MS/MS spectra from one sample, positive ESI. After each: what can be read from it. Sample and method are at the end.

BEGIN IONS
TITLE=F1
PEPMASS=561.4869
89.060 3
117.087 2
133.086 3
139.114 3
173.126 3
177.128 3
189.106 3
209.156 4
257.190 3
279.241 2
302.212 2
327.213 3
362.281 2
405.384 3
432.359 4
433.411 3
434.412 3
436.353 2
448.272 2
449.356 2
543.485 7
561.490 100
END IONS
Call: Best ion formula, uncertain: C36H65O4+. Another ion of the same compound would help confirm this. RT 373 s.

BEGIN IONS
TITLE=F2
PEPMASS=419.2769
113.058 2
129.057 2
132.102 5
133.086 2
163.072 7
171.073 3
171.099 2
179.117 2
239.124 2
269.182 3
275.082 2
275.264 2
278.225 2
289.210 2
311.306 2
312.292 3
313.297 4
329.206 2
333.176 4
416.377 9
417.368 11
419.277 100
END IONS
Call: Best ion formula, uncertain: C23H40NaO5+. Another ion of the same compound would help confirm this. RT 386 s.

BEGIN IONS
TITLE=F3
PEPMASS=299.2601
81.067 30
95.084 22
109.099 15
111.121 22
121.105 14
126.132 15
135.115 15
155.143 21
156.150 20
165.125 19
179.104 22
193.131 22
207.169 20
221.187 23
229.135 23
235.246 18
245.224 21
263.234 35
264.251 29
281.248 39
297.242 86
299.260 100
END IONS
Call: Composition C18H35O3+; not identified further. This scan alone may not settle the call. Much of the strong signal is not assigned to this ion. RT 400 s.

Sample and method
Organism: Homo sapiens
Acquired on: maXis
Preparation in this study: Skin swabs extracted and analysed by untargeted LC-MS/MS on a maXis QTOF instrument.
Material: skin swab
Clinical group: psoriasis
Project: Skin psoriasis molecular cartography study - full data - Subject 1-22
